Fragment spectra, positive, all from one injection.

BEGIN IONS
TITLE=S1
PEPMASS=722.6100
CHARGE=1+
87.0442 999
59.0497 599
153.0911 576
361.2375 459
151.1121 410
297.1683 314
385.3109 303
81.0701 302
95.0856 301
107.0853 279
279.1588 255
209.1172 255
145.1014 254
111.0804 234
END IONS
Low-mass fragments fit 145.1014 C11H13+, 107.0853 C8H11+, 95.0856 C7H11+, 87.0442 C4H7O2+, 81.0701 C6H9+, 59.0497 C3H7O+. Ranked ion formulas (unconfirmed): C47H80NO4+ (95% of fragment height). It comes off at 388 s.

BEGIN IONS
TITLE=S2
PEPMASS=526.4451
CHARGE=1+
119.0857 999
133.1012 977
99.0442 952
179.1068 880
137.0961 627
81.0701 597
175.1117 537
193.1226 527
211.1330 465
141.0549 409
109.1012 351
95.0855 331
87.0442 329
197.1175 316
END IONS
Ion formula probably C31H60NO5+. Confidence 0.56. It comes off at 389 s.
Peaks:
81.0701 C6H9+
87.0442 C4H7O2+
95.0855 C7H11+
99.0442 C5H7O2+
109.1012 C8H13+
119.0857 C9H11+
137.0961 C9H13O+
141.0549 C7H9O3+
175.1117 C12H15O+
179.1068 C11H15O2+
193.1226 C12H17O2+
197.1175 C11H17O3+
211.1330 C12H19O3+

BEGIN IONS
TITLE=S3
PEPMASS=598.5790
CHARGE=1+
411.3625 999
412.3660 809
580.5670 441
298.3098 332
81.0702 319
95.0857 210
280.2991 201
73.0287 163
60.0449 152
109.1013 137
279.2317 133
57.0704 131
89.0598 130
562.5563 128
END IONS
Ion formula probably C37H76NO4+. A better scan would help confirm this. Confidence 0.90. It comes off at 389 s.
Peaks:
57.0704 C4H9+
60.0449 C2H6NO+
73.0287 C3H5O2+
81.0702 C6H9+
95.0857 C7H11+
109.1013 C8H13+
279.2317 C18H31O2+
280.2991 C19H38N+
298.3098 C19H40NO+
562.5563 C37H72NO2+ (2 H2O lost)
580.5670 C37H74NO3+ (H2O lost)

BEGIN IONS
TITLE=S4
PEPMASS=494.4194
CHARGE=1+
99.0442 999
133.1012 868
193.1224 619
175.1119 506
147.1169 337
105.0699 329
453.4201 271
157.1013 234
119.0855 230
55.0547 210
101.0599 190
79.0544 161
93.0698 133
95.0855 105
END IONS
Ion formula probably C30H56NO4+. Confidence 0.88. It comes off at 389 s.
Peaks:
55.0547 C4H7+
79.0544 C6H7+
93.0698 C7H9+
95.0855 C7H11+
99.0442 C5H7O2+
101.0599 C5H9O2+
105.0699 C8H9+
119.0855 C9H11+
147.1169 C11H15+
157.1013 C12H13+
175.1119 C12H15O+
193.1224 C12H17O2+

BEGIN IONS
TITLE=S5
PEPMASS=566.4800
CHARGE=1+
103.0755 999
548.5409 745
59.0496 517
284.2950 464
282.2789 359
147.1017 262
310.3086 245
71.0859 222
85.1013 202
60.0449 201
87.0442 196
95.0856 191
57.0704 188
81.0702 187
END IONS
Low-mass fragments fit 95.0856 C7H11+, 87.0442 C4H7O2+, 85.1013 C6H13+, 81.0702 C6H9+, 71.0859 C5H11+, 60.0449 C2H6NO+, 59.0496 C3H7O+, 57.0704 C4H9+. It comes off at 390 s.

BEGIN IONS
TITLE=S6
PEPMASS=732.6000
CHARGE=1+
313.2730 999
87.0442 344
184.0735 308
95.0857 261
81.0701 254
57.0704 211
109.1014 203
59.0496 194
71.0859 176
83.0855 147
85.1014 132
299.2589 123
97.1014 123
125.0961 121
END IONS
Low-mass fragments fit 109.1014 C8H13+, 97.1014 C7H13+, 95.0857 C7H11+, 87.0442 C4H7O2+, 85.1014 C6H13+, 83.0855 C6H11+, 81.0701 C6H9+, 71.0859 C5H11+, 59.0496 C3H7O+, 57.0704 C4H9+. It comes off at 390 s.

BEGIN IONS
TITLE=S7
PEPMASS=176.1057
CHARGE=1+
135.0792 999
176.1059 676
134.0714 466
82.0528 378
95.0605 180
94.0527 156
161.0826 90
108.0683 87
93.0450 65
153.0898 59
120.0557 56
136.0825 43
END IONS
Ion formula probably C11H14NO+. The call may need more than this one scan. It comes off at 391 s.

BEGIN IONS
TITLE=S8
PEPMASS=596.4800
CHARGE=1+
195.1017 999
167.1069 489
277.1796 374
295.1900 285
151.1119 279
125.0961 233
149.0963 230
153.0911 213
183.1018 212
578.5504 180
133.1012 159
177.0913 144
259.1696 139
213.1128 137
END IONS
Ranked ion formulas (unconfirmed): C35H67NO4P+ (95% of fragment height). It comes off at 392 s.

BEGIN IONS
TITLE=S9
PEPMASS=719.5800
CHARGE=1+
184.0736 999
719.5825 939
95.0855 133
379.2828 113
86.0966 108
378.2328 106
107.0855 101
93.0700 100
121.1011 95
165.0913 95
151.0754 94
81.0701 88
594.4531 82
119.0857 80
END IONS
Low-mass fragments fit 119.0857 C9H11+, 107.0855 C8H11+, 95.0855 C7H11+, 93.0700 C7H9+, 86.0966 C5H12N+, 81.0701 C6H9+. It comes off at 393 s.

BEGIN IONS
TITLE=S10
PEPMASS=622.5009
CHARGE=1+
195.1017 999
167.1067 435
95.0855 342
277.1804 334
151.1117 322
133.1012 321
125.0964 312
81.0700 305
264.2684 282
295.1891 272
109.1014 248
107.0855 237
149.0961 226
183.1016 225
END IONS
Low-mass fragments fit 109.1014 C8H13+, 107.0855 C8H11+, 95.0855 C7H11+, 81.0700 C6H9+. Ranked ion formulas (unconfirmed): C37H68NO6+ (100% of fragment height). It comes off at 393 s.

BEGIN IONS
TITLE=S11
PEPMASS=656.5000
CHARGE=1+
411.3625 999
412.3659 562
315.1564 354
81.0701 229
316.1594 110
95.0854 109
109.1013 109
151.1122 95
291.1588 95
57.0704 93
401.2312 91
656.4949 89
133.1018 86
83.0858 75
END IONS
Low-mass fragments fit 109.1013 C8H13+, 95.0854 C7H11+, 83.0858 C6H11+, 81.0701 C6H9+, 57.0704 C4H9+. It comes off at 393 s.

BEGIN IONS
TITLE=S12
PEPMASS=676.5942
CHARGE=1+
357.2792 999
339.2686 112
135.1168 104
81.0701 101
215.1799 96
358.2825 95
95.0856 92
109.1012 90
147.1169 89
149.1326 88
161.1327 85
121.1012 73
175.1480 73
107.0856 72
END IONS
Low-mass fragments fit 161.1327 C12H17+, 149.1326 C11H17+, 147.1169 C11H15+, 135.1168 C10H15+, 109.1012 C8H13+, 107.0856 C8H11+, 95.0856 C7H11+, 81.0701 C6H9+. It comes off at 394 s.

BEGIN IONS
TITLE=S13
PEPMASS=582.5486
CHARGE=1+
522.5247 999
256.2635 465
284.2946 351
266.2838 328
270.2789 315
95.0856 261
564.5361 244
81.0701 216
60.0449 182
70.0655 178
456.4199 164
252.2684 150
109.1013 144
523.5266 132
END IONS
Likely formula C36H71NO4 ([M+H]+, ion C36H72NO4+). A better scan would help confirm this. Confidence 0.71. It comes off at 394 s.
Peaks:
60.0449 C2H6NO+
70.0655 C4H8N+
81.0701 C6H9+
95.0856 C7H11+
109.1013 C8H13+
252.2684 C17H34N+
256.2635 C16H34NO+
266.2838 C18H36N+
270.2789 C17H36NO+
284.2946 C18H38NO+
522.5247 C34H68NO2+ (C2H4O2 lost)
564.5361 C36H70NO3+ (H2O lost)

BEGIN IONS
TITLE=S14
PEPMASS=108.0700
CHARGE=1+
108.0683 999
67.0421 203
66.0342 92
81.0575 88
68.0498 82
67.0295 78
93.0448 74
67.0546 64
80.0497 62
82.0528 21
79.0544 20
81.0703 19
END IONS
Low-mass fragments fit 93.0448 C5H5N2+, 80.0497 C5H6N+, 79.0544 C6H7+, 68.0498 C4H6N+, 67.0546 C5H7+, 67.0295 C3H3N2+, 66.0342 C4H4N+. It comes off at 395 s.

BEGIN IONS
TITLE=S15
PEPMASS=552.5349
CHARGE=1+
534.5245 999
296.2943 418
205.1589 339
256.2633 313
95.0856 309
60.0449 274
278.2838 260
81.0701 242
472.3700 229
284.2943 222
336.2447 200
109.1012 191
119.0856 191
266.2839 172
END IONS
Likely formula C35H69NO3 ([M+H]+, ion C35H70NO3+). Confidence 0.92. It comes off at 396 s.
Peaks:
60.0449 C2H6NO+
81.0701 C6H9+
95.0856 C7H11+
109.1012 C8H13+
119.0856 C9H11+
205.1589 C14H21O+
256.2633 C16H34NO+
266.2839 C18H36N+
278.2838 C19H36N+
284.2943 C18H38NO+
296.2943 C19H38NO+
534.5245 C35H68NO2+ (H2O lost)

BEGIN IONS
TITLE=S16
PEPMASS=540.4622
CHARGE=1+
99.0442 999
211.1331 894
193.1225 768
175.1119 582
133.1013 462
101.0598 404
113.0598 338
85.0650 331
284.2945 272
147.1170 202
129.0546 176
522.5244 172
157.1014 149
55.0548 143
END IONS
Ion formula probably C32H62NO5+. Confidence 0.58. It comes off at 397 s.
Peaks:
55.0548 C4H7+
85.0650 C5H9O+
99.0442 C5H7O2+
101.0598 C5H9O2+
113.0598 C6H9O2+
129.0546 C6H9O3+
147.1170 C11H15+
157.1014 C12H13+
175.1119 C12H15O+
193.1225 C12H17O2+
211.1331 C12H19O3+
284.2945 C18H38NO+

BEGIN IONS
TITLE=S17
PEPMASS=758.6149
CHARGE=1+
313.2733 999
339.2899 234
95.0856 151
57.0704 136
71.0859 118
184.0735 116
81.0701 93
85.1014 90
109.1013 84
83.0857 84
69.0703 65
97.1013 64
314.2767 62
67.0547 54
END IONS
Ranked ion formulas (unconfirmed): C43H84NO9+ (96% of fragment height). If right, neutral C43H83NO9, [M+H]+. If C43H84NO9+: assigned ions: 339.2899 C21H39O3+, 313.2733 C19H37O3+, 109.1013 C8H13+, 97.1013 C7H13+, 95.0856 C7H11+, 85.1014 C6H13+, 83.0857 C6H11+, 81.0701 C6H9+, 71.0859 C5H11+, 69.0703 C5H9+, 67.0547 C5H7+, 57.0704 C4H9+. It comes off at 397 s.

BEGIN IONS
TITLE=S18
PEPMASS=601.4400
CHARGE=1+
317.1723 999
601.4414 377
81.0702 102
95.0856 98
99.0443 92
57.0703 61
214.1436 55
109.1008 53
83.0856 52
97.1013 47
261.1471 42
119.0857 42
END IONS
Ion formula probably C35H62NaO6+. This ion alone may not settle the call. Confidence 0.73. It comes off at 398 s.
Peaks:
57.0703 C4H9+
81.0702 C6H9+
83.0856 C6H11+
95.0856 C7H11+
97.1013 C7H13+
99.0443 C5H7O2+
109.1008 C8H13+
119.0857 C9H11+
317.1723 C17H26NaO4+
601.4414 C35H62NaO6+ precursor

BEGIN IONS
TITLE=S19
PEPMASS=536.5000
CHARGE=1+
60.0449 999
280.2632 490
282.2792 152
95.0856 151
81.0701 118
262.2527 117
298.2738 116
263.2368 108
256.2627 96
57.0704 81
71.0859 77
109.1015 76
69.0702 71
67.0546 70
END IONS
The ion is C34H66NO3+. Confidence 1.00. It comes off at 398 s.
Peaks:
57.0704 C4H9+
60.0449 C2H6NO+
67.0546 C5H7+
69.0702 C5H9+
71.0859 C5H11+
81.0701 C6H9+
95.0856 C7H11+
109.1015 C8H13+
256.2627 C16H34NO+
262.2527 C18H32N+
263.2368 C18H31O+
280.2632 C18H34NO+
282.2792 C18H36NO+
298.2738 C18H36NO2+

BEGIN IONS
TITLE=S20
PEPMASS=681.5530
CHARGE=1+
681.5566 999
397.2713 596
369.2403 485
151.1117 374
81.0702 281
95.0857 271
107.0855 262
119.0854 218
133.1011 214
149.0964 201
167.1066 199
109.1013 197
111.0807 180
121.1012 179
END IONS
Low-mass fragments fit 119.0854 C9H11+, 109.1013 C8H13+, 107.0855 C8H11+, 95.0857 C7H11+, 81.0702 C6H9+. It comes off at 398 s.

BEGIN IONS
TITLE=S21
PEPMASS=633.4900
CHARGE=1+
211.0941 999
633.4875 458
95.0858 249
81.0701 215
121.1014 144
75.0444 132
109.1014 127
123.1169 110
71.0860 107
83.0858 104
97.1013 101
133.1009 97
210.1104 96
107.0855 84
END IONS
Low-mass fragments fit 123.1169 C9H15+, 109.1014 C8H13+, 107.0855 C8H11+, 97.1013 C7H13+, 95.0858 C7H11+, 83.0858 C6H11+, 81.0701 C6H9+, 75.0444 C3H7O2+, 71.0860 C5H11+. It comes off at 398 s.

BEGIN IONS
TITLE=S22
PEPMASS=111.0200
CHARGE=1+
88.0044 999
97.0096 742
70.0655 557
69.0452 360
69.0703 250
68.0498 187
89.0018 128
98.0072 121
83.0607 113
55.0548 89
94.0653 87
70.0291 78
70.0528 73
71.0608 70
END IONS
Unassigned. It comes off at 399 s.

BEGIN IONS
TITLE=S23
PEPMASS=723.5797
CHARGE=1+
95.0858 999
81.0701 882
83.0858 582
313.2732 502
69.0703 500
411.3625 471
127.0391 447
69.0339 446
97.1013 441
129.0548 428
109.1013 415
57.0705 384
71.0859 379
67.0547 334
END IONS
Low-mass fragments fit 109.1013 C8H13+, 97.1013 C7H13+, 95.0858 C7H11+, 83.0858 C6H11+, 81.0701 C6H9+, 71.0859 C5H11+, 69.0703 C5H9+, 69.0339 C4H5O+, 67.0547 C5H7+, 57.0705 C4H9+. It comes off at 399 s.

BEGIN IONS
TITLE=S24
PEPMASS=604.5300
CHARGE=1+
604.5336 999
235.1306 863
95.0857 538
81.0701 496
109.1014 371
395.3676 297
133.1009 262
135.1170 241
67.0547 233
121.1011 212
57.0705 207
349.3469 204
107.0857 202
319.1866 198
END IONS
Ion formula probably C38H70NO4+. Confidence 0.63. It comes off at 399 s.
Peaks:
57.0705 C4H9+
67.0547 C5H7+
81.0701 C6H9+
95.0857 C7H11+
107.0857 C8H11+
109.1014 C8H13+
135.1170 C10H15+
349.3469 C24H45O+
604.5336 C38H70NO4+ precursor

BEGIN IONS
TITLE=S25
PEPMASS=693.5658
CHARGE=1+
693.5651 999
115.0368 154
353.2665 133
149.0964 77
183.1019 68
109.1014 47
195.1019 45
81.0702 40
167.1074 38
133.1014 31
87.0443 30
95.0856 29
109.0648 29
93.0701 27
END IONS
Ion formula probably C40H78NaO7+. A better scan would help confirm this. Confidence 0.67. It comes off at 399 s.
Peaks:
81.0702 C6H9+
87.0443 C4H7O2+
93.0701 C7H9+
95.0856 C7H11+
109.0648 C7H9O+
109.1014 C8H13+
115.0368 C3H8NaO3+
149.0964 C10H13O+
167.1074 C10H15O2+
183.1019 C10H15O3+
195.1019 C11H15O3+
353.2665 C19H38NaO4+
693.5651 C40H78NaO7+ precursor

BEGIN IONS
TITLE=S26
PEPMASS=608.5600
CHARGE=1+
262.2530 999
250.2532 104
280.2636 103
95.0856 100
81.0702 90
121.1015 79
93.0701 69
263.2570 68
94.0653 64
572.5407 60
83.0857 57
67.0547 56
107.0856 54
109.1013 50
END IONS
Tentatively the lipid Cer 38:2;O3 (C38H73NO4, [M+H]+). Confidence 0.90. It comes off at 399 s.
Peaks:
67.0547 C5H7+
81.0702 C6H9+
83.0857 C6H11+
93.0701 C7H9+
94.0653 C6H8N+
95.0856 C7H11+
107.0856 C8H11+
109.1013 C8H13+
250.2532 C17H32N+
262.2530 C18H32N+
280.2636 C18H34NO+
572.5407 C38H70NO2+ (2 H2O lost)

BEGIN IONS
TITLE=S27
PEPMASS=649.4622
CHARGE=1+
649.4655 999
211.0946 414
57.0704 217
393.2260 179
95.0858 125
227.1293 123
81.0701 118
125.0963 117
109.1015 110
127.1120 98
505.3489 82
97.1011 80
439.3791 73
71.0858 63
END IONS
Ion formula probably C36H66NaO8+. It comes off at 400 s.
Peaks:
57.0704 C4H9+
71.0858 C5H11+
81.0701 C6H9+
95.0858 C7H11+
97.1011 C7H13+
109.1015 C8H13+
127.1120 C8H15O+
211.0946 C9H16NaO4+
227.1293 C12H19O4+
393.2260 C20H34NaO6+
505.3489 C28H50NaO6+
649.4655 C36H66NaO8+ precursor

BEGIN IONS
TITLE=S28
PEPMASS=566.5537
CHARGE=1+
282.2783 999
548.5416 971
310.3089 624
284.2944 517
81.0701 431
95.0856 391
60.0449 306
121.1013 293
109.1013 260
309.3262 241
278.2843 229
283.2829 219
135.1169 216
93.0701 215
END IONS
Tentatively the lipid Cer 36:1;O2 (C36H71NO3, [M+H]+). Confidence 0.59. It comes off at 400 s.
Peaks:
60.0449 C2H6NO+
81.0701 C6H9+
93.0701 C7H9+
95.0856 C7H11+
109.1013 C8H13+
135.1169 C10H15+
278.2843 C19H36N+
282.2783 C18H36NO+
284.2944 C18H38NO+
310.3089 C20H40NO+
548.5416 C36H70NO2+ (H2O lost)

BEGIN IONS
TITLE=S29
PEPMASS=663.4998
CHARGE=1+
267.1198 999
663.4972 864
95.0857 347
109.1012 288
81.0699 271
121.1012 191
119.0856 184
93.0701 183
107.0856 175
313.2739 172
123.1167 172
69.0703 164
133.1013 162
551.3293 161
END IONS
Low-mass fragments fit 123.1167 C9H15+, 119.0856 C9H11+, 109.1012 C8H13+, 107.0856 C8H11+, 95.0857 C7H11+, 93.0701 C7H9+, 81.0699 C6H9+, 69.0703 C5H9+. It comes off at 400 s.

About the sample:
Organism or sample type: Homo sapiens
Instrument: Q Exactive
Extract: ethanol-water (9:1)
Material: anal region
Clinical group: healthy
Method: C18 positive ESI, Q Exactive
Title: Amerindians UrbanizationGradient
MassIVE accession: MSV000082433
